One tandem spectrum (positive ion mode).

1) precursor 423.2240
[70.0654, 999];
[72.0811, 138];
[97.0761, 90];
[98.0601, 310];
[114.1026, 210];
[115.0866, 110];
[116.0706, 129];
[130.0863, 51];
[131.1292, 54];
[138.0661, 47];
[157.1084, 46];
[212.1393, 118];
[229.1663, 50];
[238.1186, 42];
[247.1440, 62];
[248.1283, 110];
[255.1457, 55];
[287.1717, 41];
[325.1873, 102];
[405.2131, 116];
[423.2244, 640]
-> Precursor loses H2O to 405.2131. Ion C20H31N4O6+, likely [M+H]+ of C20H30N4O6; structure open. RT = 140 s

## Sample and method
Source given for the study: environmental samples
Instrument: Q Exactive
Sample: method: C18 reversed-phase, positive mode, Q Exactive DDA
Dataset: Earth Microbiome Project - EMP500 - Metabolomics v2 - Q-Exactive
